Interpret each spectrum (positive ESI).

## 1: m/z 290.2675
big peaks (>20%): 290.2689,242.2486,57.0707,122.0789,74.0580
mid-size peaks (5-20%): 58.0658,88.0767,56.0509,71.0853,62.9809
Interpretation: Ion C16H36NO3+, likely [M+H]+ of C16H35NO3; structure open. Likely class: Organonitrogen compounds. (p = 0.87).
Candidates for C16H35NO3 [M+H]+, with the chance of each: N,N-bis(2-hydroxyethyl)dodecan-1-amine oxide, CCCCCCCCCCCC[N+]([O-])(CCO)CCO 0.49; not listed 0.51
Peaks: m/z 56.0509 C3H6N+; m/z 57.0707 C4H9+; m/z 58.0658 C3H8N+; m/z 71.0853 C5H11+; m/z 88.0767 C4H10NO+; m/z 242.2486 C15H32NO+ (loss of CH4O2); m/z 290.2689 C16H36NO3+ precursor

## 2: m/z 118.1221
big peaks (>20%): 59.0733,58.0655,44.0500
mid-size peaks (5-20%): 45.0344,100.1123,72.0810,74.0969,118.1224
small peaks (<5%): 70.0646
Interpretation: [M+H]+ of C6H15NO, probably N,N-Diethylethanolamine, CCN(CC)CCO. (p = 0.80).
Candidates for C6H15NO [M+H]+, with the chance of each: N,N-Diethylethanolamine, CCN(CC)CCO 0.80; not listed 0.20
Peaks: m/z 44.0500 C2H6N+ (loss of C4H10O); m/z 45.0344 C2H5O+ (loss of C4H11N); m/z 58.0655 C3H8N+ (loss of C3H8O); m/z 72.0810 C4H10N+ (loss of C2H6O); m/z 74.0969 C4H12N+ (loss of C2H4O); m/z 100.1123 C6H14N+ (loss of H2O); m/z 118.1224 C6H16NO+ precursor

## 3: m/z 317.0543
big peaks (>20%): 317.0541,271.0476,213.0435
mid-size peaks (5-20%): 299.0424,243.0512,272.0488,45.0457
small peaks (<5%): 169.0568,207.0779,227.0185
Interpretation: Formula candidates: C16H8F3N2O2+ 0.80. The first would be C16H7F3N2O2 as [M+H]+. Assuming C16H8F3N2O2+: fragment formulas: 299.0424 C16H6F3N2O+, 271.0476 C15H6F3N2+. Precursor loses H2O to 299.0424, CH2O2 to 271.0476.

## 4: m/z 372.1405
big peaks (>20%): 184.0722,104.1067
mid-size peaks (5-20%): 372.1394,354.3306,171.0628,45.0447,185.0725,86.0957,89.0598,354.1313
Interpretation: Ion C13H27NO9P+, likely [M+H]+ of C13H26NO9P; structure open. (p = 0.92).
Peaks: m/z 86.0957 C5H12N+; m/z 89.0598 C4H9O2+; m/z 104.1067 C5H14NO+; m/z 184.0722 C5H15NO4P+; m/z 354.1313 C13H25NO8P+ (loss of H2O); m/z 372.1394 C13H27NO9P+ precursor

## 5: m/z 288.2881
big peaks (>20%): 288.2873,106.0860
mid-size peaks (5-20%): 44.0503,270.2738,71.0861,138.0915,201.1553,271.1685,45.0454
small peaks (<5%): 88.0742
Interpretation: Tentative composition C17H38NO2+. (p = 0.80).
Candidates for C17H34O2 [M+NH4]+, with the chance of each: Methyl hexadecanoate, CCCCCCCCCCCCCCCC(=O)OC 0.09; FA 17:0, CCCCCCCCCCCCCCCCC(=O)O 0.05; not listed 0.86
Peaks: m/z 44.0503 C2H6N+; m/z 71.0861 C5H11+; m/z 88.0742 C4H10NO+; m/z 106.0860 C4H12NO2+; m/z 288.2873 C17H38NO2+ precursor

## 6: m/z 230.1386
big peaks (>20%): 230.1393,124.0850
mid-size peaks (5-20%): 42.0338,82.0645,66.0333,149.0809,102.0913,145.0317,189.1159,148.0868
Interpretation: Tentative composition C12H16N5+. (p = 0.67).
Peaks: m/z 42.0338 C2H4N+; m/z 66.0333 C4H4N+; m/z 82.0645 C5H8N+; m/z 148.0868 C8H10N3+ (loss of C4H6N2); m/z 149.0809 C7H9N4+ (loss of C5H7N); m/z 230.1393 C12H16N5+ precursor

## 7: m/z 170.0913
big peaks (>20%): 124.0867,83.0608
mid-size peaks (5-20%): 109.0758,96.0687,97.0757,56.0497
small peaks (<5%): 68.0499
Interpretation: [M+H]+ of C7H11N3O2, probably 1-Methyl-L-histidine, Cn1cnc(CC(N)C(=O)O)c1. Likely class: Carboxylic acids and derivatives. (p = 0.88).
Candidates for C7H11N3O2 [M+H]+, with the chance of each: 1-Methyl-L-histidine, Cn1cnc(CC(N)C(=O)O)c1 0.88; not listed 0.12
Peaks: m/z 56.0497 C3H6N+; m/z 68.0499 C4H6N+; m/z 83.0608 C4H7N2+ (*c1cn(C)cn1); m/z 97.0757 C5H9N2+ (*Cc1cn(C)cn1); m/z 109.0758 C6H9N2+ (loss of CH3NO2); m/z 124.0867 C6H10N3+ (loss of CH2O2)

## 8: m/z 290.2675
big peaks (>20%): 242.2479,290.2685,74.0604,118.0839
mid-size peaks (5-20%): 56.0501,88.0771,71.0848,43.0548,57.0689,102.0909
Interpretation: Ion C16H36NO3+, likely [M+H]+ of C16H35NO3; structure open. (p = 0.87).
Candidates for C16H35NO3 [M+H]+, with the chance of each: N,N-bis(2-hydroxyethyl)dodecan-1-amine oxide, CCCCCCCCCCCC[N+]([O-])(CCO)CCO 0.49; not listed 0.51
Peaks: m/z 43.0548 C3H7+; m/z 56.0501 C3H6N+; m/z 57.0689 C4H9+; m/z 71.0848 C5H11+; m/z 74.0604 C3H8NO+; m/z 88.0771 C4H10NO+; m/z 102.0909 C5H12NO+; m/z 242.2479 C15H32NO+ (loss of CH4O2); m/z 290.2685 C16H36NO3+ precursor

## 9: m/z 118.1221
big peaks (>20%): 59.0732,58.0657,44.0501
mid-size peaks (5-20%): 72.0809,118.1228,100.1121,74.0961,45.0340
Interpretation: [M+H]+ of C6H15NO, probably N,N-Diethylethanolamine, CCN(CC)CCO. (p = 0.80).
Candidates for C6H15NO [M+H]+, with the chance of each: N,N-Diethylethanolamine, CCN(CC)CCO 0.80; not listed 0.20
Peaks: m/z 44.0501 C2H6N+ (loss of C4H10O); m/z 45.0340 C2H5O+ (loss of C4H11N); m/z 58.0657 C3H8N+ (loss of C3H8O); m/z 72.0809 C4H10N+ (loss of C2H6O); m/z 74.0961 C4H12N+ (loss of C2H4O); m/z 100.1121 C6H14N+ (loss of H2O); m/z 118.1228 C6H16NO+ precursor

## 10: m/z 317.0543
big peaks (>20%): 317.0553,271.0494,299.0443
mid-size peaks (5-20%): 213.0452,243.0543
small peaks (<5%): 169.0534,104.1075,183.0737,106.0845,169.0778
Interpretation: Formula candidates: C10H13N4O6S+ 0.51. The first would be C10H12N4O6S as [M+H]+. Assuming C10H13N4O6S+: fragment formulas: 299.0443 C10H11N4O5S+, 271.0494 C9H11N4O4S+, 243.0543 C8H11N4O3S+, 169.0778 C8H13N2S+. Precursor loses H2O to 299.0443, CH2O2 to 271.0494, C2H2O3 to 243.0543.

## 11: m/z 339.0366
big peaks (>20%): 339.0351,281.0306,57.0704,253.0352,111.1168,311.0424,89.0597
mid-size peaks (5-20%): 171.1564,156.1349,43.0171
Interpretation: Precursor loses CO to 311.0424, C3H2O3 to 253.0352. Low-mass fragments fit 111.1168 C8H15+, 89.0597 C4H9O2+, 57.0704 C4H9+, 43.0171 C2H3O+.

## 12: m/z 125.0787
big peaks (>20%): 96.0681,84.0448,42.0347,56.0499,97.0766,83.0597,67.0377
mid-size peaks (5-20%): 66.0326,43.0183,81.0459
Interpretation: Low-mass fragments fit 56.0499 C3H6N+, 42.0347 C2H4N+.

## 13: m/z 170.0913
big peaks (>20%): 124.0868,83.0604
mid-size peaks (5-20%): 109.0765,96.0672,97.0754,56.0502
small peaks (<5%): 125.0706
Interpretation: [M+H]+ of C7H11N3O2, probably 1-Methyl-L-histidine, Cn1cnc(CC(N)C(=O)O)c1. Likely class: Carboxylic acids and derivatives. (p = 0.88).
Candidates for C7H11N3O2 [M+H]+, with the chance of each: 1-Methyl-L-histidine, Cn1cnc(CC(N)C(=O)O)c1 0.88; not listed 0.12
Peaks: m/z 56.0502 C3H6N+; m/z 83.0604 C4H7N2+ (*c1cn(C)cn1); m/z 97.0754 C5H9N2+ (*Cc1cn(C)cn1); m/z 109.0765 C6H9N2+ (loss of CH3NO2); m/z 124.0868 C6H10N3+ (loss of CH2O2); m/z 125.0706 C6H9N2O+ (loss of CH3NO)

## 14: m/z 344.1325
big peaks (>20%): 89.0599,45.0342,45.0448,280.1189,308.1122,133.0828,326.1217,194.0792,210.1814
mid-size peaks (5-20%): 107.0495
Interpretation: [M+H]+ of C15H21NO8; a weak lead is N-Fructosyl tyrosine, O=C(O)C(Cc1ccc(O)cc1)NCC1(O)OC(CO)C(O)C1O or something close to it. Likely class: Carboxylic acids and derivatives. (p = 0.66).
Candidates for C15H21NO8 [M+H]+, with the chance of each: N-Fructosyl tyrosine, O=C(O)C(Cc1ccc(O)cc1)NCC1(O)OC(CO)C(O)C1O 0.07; N-(1-deoxy-fructopyranos-1-yl)-tyrosine betaine, O=C(O)C(Cc1ccc(O)cc1)NCC1(O)OCC(O)C(O)C1O 0.07; not listed 0.86
Peaks: m/z 45.0342 C2H5O+; m/z 89.0599 C4H9O2+; m/z 107.0495 C7H7O+; m/z 194.0792 C10H12NO3+; m/z 280.1189 C14H18NO5+ (loss of CH2O2 + H2O); m/z 308.1122 C15H18NO6+ (loss of 2 H2O); m/z 326.1217 C15H20NO7+ (loss of H2O)

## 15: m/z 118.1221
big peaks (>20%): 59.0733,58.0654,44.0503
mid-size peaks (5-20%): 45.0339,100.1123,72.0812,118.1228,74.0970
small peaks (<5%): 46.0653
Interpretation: [M+H]+ of C6H15NO, probably N,N-Diethylethanolamine, CCN(CC)CCO. (p = 0.80).
Candidates for C6H15NO [M+H]+, with the chance of each: N,N-Diethylethanolamine, CCN(CC)CCO 0.80; not listed 0.20
Peaks: m/z 44.0503 C2H6N+ (loss of C4H10O); m/z 45.0339 C2H5O+ (loss of C4H11N); m/z 58.0654 C3H8N+ (loss of C3H8O); m/z 72.0812 C4H10N+ (loss of C2H6O); m/z 74.0970 C4H12N+ (loss of C2H4O); m/z 100.1123 C6H14N+ (loss of H2O); m/z 118.1228 C6H16NO+ precursor

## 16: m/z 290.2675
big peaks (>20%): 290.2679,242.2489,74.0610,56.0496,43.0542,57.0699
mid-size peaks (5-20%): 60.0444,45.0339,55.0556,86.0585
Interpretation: [M+H]+ of C16H35NO3; a weak lead is N,N-bis(2-hydroxyethyl)dodecan-1-amine oxide, CCCCCCCCCCCC[N+]([O-])(CCO)CCO or something close to it. (p = 0.60).
Candidates for C16H35NO3 [M+H]+, with the chance of each: N,N-bis(2-hydroxyethyl)dodecan-1-amine oxide, CCCCCCCCCCCC[N+]([O-])(CCO)CCO 0.60; not listed 0.40
Peaks: m/z 43.0542 C3H7+; m/z 45.0339 C2H5O+; m/z 55.0556 C4H7+; m/z 56.0496 C3H6N+; m/z 57.0699 C4H9+; m/z 60.0444 C2H6NO+; m/z 74.0610 C3H8NO+; m/z 86.0585 C4H8NO+; m/z 242.2489 C15H32NO+ (loss of CH4O2); m/z 290.2679 C16H36NO3+ precursor

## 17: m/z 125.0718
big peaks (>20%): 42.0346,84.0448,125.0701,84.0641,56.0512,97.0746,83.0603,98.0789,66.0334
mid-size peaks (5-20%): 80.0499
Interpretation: Precursor loses CH3NO to 80.0499. Low-mass fragments fit 84.0448 C4H6NO+, 80.0499 C5H6N+, 42.0346 C2H4N+.

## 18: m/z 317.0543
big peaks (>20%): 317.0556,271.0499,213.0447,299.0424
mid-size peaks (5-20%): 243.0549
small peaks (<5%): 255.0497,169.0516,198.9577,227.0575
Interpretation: Formula candidates: C10H13N4O6S+ 0.60. The first would be C10H12N4O6S as [M+H]+. Assuming C10H13N4O6S+: fragment formulas: 299.0424 C10H11N4O5S+, 271.0499 C9H11N4O4S+, 243.0549 C8H11N4O3S+. Precursor loses H2O to 299.0424, CH2O2 to 271.0499, C2H2O3 to 243.0549.

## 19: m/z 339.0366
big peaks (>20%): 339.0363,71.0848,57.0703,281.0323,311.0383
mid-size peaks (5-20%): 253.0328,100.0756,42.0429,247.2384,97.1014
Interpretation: Low-mass fragments fit 97.1014 C7H13+, 71.0848 C5H11+, 57.0703 C4H9+.

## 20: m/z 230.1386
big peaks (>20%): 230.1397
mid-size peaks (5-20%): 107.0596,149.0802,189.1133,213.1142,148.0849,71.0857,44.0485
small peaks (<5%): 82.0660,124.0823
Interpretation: Tentative composition C12H16N5+. The call may need more than this one scan. (p = 0.64).
Peaks: m/z 44.0485 C2H6N+; m/z 71.0857 C5H11+; m/z 82.0660 C5H8N+; m/z 107.0596 C6H7N2+; m/z 189.1133 C10H13N4+ (loss of C2H3N); m/z 213.1142 C12H13N4+ (loss of NH3); m/z 230.1397 C12H16N5+ precursor

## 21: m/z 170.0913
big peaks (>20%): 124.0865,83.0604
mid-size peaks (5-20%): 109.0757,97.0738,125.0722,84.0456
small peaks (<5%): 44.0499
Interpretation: [M+H]+ of C7H11N3O2, probably 1-Methyl-L-histidine, Cn1cnc(CC(N)C(=O)O)c1. (p = 0.86).
Candidates for C7H11N3O2 [M+H]+, with the chance of each: 1-Methyl-L-histidine, Cn1cnc(CC(N)C(=O)O)c1 0.86; not listed 0.14
Peaks: m/z 83.0604 C4H7N2+ (*c1cn(C)cn1); m/z 84.0456 C4H6NO+ (loss of C3H6N2O); m/z 109.0757 C6H9N2+ (loss of CH3NO2); m/z 124.0865 C6H10N3+ (loss of CH2O2); m/z 125.0722 C6H9N2O+ (loss of CH3NO)

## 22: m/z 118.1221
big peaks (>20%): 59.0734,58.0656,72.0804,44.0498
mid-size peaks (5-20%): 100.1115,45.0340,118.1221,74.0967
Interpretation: [M+H]+ of C6H15NO, probably N,N-Diethylethanolamine, CCN(CC)CCO. (p = 0.80).
Candidates for C6H15NO [M+H]+, with the chance of each: N,N-Diethylethanolamine, CCN(CC)CCO 0.80; not listed 0.20
Peaks: m/z 44.0498 C2H6N+ (loss of C4H10O); m/z 45.0340 C2H5O+ (loss of C4H11N); m/z 58.0656 C3H8N+ (loss of C3H8O); m/z 72.0804 C4H10N+ (loss of C2H6O); m/z 74.0967 C4H12N+ (loss of C2H4O); m/z 100.1115 C6H14N+ (loss of H2O); m/z 118.1221 C6H16NO+ precursor

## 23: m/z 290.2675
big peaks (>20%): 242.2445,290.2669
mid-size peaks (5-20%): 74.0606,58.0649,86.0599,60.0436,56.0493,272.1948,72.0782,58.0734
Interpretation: Tentative composition C16H36NO3+.

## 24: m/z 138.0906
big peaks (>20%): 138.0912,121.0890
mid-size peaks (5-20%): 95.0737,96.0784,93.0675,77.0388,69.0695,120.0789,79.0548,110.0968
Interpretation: Ion C8H12NO+, likely [M+H]+ of C8H11NO; structure open. (p = 0.73).
Candidates, with the chance of each: 2,4,6-Trimethylpyridine 1-oxide, Cc1cc(C)[n+]([O-])c(C)c1 as [M+H]+ 0.25; 1-hydroxy-2,4,5-trimethylpyridin-1-ium, Cc1cc(C)[n+](O)cc1C as [M]+ 0.13; 1-hydroxy-2,3,6-trimethylpyridin-1-ium, Cc1ccc(C)[n+](O)c1C as [M]+ 0.09; 1-hydroxy-2,3,4-trimethylpyridin-1-ium, Cc1cc[n+](O)c(C)c1C as [M]+ 0.07; 2,3,5-trimethyl-1-oxidopyridin-1-ium, Cc1cc(C)c(C)[n+]([O-])c1 as [M+H]+ 0.04; not listed 0.42
Peaks: m/z 69.0695 C5H9+ (loss of C3H3NO); m/z 77.0388 C6H5+ (loss of C2H7NO); m/z 79.0548 C6H7+ (loss of C2H5NO); m/z 110.0968 C7H12N+ (loss of CO); m/z 138.0912 C8H12NO+ precursor

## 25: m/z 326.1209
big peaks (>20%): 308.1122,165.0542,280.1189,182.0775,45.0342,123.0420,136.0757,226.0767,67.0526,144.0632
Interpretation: Tentative composition C15H20NO7+. (p = 0.59).
Peaks: m/z 45.0342 C2H5O+; m/z 67.0526 C5H7+; m/z 136.0757 C8H10NO+; m/z 165.0542 C9H9O3+; m/z 280.1189 C14H18NO5+ (loss of CH2O2); m/z 308.1122 C15H18NO6+ (loss of H2O)

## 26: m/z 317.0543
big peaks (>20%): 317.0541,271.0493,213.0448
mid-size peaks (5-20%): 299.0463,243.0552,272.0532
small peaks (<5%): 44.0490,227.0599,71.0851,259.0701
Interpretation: Formula candidates: C13H14N2NaO4S+ 0.12. Precursor loses H2O to 299.0463, CH2O2 to 271.0493, C2H2O3 to 243.0552. Low-mass fragments fit 44.0490 C2H6N+.

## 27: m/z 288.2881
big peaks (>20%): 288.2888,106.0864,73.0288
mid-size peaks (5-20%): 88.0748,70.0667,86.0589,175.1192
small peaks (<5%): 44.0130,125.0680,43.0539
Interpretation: Tentative composition C17H38NO2+. (p = 0.56).
Peaks: m/z 43.0539 C3H7+; m/z 44.0130 CH2NO+; m/z 70.0667 C4H8N+; m/z 73.0288 C3H5O2+; m/z 86.0589 C4H8NO+; m/z 88.0748 C4H10NO+; m/z 106.0864 C4H12NO2+; m/z 288.2888 C17H38NO2+ precursor

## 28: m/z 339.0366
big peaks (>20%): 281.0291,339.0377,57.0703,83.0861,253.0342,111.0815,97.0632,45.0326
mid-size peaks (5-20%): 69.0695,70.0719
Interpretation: Low-mass fragments fit 111.0815 C7H11O+, 83.0861 C6H11+, 69.0695 C5H9+, 57.0703 C4H9+, 45.0326 C2H5O+.

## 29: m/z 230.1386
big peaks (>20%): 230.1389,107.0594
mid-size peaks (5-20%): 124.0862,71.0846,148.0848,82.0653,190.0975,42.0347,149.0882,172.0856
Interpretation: The ion is C12H16N5+. This scan alone may not settle the call. (p = 0.92).
Peaks: m/z 42.0347 C2H4N+; m/z 71.0846 C5H11+; m/z 82.0653 C5H8N+; m/z 107.0594 C6H7N2+; m/z 124.0862 C6H10N3+; m/z 172.0856 C10H10N3+ (loss of C2H6N2); m/z 230.1389 C12H16N5+ precursor

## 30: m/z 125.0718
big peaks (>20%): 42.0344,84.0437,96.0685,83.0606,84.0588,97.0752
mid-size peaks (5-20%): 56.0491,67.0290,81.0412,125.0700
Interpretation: Tentative composition C6H9N2O+. (p = 0.88).
Peaks: m/z 42.0344 C2H4N+ (loss of C4H5NO); m/z 56.0491 C3H6N+ (loss of C3H3NO); m/z 67.0290 C3H3N2+ (loss of C3H6O); m/z 83.0606 C4H7N2+ (loss of C2H2O); m/z 84.0437 C4H6NO+ (loss of C2H3N); m/z 97.0752 C5H9N2+ (loss of CO); m/z 125.0700 C6H9N2O+ precursor

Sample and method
Organism or sample type: Homo sapiens
Instrument: 6545 Q-TOF LC/MS
Study: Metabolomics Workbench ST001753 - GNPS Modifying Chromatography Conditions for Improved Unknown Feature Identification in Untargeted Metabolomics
Keywords: GNPS
